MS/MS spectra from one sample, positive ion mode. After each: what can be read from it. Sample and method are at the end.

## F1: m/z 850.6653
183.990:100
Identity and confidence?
Best ion formula, uncertain: C50H93NO7P+. This scan alone may not settle the call. Much of the strong signal is not assigned to this ion. It comes off at 22.8 min.

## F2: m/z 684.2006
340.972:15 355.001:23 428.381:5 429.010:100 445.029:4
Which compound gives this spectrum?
Likely siloxane background ion. This scan alone may not settle the call. It comes off at 21.6 min.

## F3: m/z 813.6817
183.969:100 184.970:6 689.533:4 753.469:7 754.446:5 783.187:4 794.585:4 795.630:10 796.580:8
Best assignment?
Best ion formula, uncertain: C47H94N2O6P+. This scan alone may not settle the call. Much of the strong signal is not assigned to this ion. It comes off at 22.8 min.

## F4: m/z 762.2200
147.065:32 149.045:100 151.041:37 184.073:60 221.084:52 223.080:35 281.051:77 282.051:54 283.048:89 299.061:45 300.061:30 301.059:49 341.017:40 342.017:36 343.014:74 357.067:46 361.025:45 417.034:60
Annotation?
Small ions: 149.045 C5H9O5+, 147.065 C6H11O4+. It comes off at 22.6 min.

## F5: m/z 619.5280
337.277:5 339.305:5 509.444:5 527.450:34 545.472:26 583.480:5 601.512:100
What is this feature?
Composition C39H71O5+; not identified further. This scan alone may not settle the call. It comes off at 22.4 min.

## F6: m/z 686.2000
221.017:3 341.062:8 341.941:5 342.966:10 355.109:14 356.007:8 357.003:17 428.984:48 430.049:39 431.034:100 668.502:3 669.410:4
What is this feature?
Likely siloxane background ion. This scan alone may not settle the call. It comes off at 21.8 min.

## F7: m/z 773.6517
184.051:100[C12H8O2+•] 185.009:11 755.681:4 756.650:10
What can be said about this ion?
Tentatively the lipid SM 39:1;O2 (C44H89N2O6P, [M+H]+). This scan alone may not settle the call. It comes off at 22.8 min.

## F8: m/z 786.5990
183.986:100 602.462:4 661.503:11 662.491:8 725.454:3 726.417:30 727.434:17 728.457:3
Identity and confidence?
Best ion formula, uncertain: C44H85NO8P+. Much of the strong signal is not assigned to this ion. It comes off at 21.8 min.

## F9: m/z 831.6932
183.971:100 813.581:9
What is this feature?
Best ion formula, uncertain: C47H96N2O7P+. This scan alone may not settle the call. It comes off at 22.5 min.

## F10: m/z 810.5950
146.982:100[C2H5NaO4P+] 184.073:30 467.254:5[C23H41NaO6P+] 605.551:52[C39H73O4+] 626.575:8 627.531:71[C39H72NaO4+ (C5H14NO4P lost)] 751.523:22[C41H77NaO8P+ (C3H9N lost)] 810.597:8[C44H86NNaO8P+ (precursor)]
Identity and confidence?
Composition C44H86NNaO8P+; not identified further. This scan alone may not settle the call. It comes off at 22.0 min.

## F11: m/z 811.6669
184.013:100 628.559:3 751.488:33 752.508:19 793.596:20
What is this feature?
Tentatively the lipid SM 42:3;O2 (C47H91N2O6P, [M+H]+). This scan alone may not settle the call. It comes off at 22.6 min.

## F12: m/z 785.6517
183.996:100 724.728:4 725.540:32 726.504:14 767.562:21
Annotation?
Best ion formula, uncertain: C45H90N2O6P+. This scan alone may not settle the call. It comes off at 22.5 min.

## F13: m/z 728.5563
337.201:24 392.219:100[C18H35NO6P+] 710.484:11
What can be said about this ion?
C41H79NO7P+; most likely C41H78NO7P as [M+H]+. No structure assigned. Class: Glycerophospholipids. This scan alone may not settle the call. It comes off at 22.0 min.

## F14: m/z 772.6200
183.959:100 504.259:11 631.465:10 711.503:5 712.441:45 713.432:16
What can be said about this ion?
Best ion formula, uncertain: C44H87NO7P+. This scan alone may not settle the call. Much of the strong signal is not assigned to this ion. It comes off at 22.7 min.

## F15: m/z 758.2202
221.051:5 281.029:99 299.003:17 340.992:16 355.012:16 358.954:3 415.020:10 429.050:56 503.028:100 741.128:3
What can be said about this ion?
Likely siloxane background ion. This scan alone may not settle the call. It comes off at 22.7 min.

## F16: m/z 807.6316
146.982:10[C2H5NaO4P+] 624.569:100 748.562:40[C42H80NNaO6P+ (C3H9N lost)] 807.635:4[C45H89N2NaO6P+ (precursor)]
Best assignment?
Tentatively the lipid SM 40:2;O2 (C45H89N2O6P, [M+Na]+). It comes off at 22.2 min.

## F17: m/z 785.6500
184.028:100[C8H9O3P+•] 725.512:16 726.502:15 767.631:19
Annotation?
Tentatively the lipid SM 40:2;O2 (C45H89N2O6P, [M+H]+). It comes off at 21.9 min.

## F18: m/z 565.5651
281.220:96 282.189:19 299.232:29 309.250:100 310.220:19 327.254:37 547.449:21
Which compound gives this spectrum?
Composition C36H73N2O2+; not identified further. This scan alone may not settle the call. Much of the strong signal is not assigned to this ion. It comes off at 22.8 min.

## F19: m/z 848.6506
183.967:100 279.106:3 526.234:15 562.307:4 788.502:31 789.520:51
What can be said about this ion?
Best ion formula, uncertain: C50H91NO7P+. This scan alone may not settle the call. Much of the strong signal is not assigned to this ion. It comes off at 22.7 min.

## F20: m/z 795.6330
146.982:13[C2H5NaO4P+] 612.569:100 736.561:47[C41H80NNaO6P+ (C3H9N lost)] 795.635:4[C44H89N2NaO6P+ (precursor)]
What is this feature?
C44H89N2NaO6P+; most likely C44H89N2O6P as [M+Na]+. No structure assigned. It comes off at 22.7 min.

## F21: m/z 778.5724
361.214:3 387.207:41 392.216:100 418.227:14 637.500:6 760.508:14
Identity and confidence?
Composition C45H81NO7P+; not identified further. This scan alone may not settle the call. It comes off at 21.9 min.

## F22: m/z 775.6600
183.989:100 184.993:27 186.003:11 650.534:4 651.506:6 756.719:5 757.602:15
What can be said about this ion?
Best ion formula, uncertain: C44H90N2O6P+. What was isolated is the M+2 isotope of that ion. It comes off at 22.7 min.

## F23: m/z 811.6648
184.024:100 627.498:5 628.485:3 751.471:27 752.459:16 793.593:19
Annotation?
Best ion formula, uncertain: C47H92N2O6P+. This scan alone may not settle the call. It comes off at 22.1 min.

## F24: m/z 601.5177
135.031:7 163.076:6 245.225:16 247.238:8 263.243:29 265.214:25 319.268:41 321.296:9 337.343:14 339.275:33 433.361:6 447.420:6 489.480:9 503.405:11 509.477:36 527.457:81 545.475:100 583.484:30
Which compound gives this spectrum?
Best ion formula, uncertain: C39H69O4+. It comes off at 22.4 min.

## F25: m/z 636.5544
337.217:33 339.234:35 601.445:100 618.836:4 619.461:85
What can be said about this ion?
Composition C39H74NO5+; not identified further. This scan alone may not settle the call. Much of the strong signal is not assigned to this ion. It comes off at 22.4 min.

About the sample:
Species: Homo sapiens
MS platform: LTQ Velos ETD
Clinical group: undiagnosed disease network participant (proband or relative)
Material: blood plasma
Method: LC-MS/MS lipidomics, positive mode
Dataset: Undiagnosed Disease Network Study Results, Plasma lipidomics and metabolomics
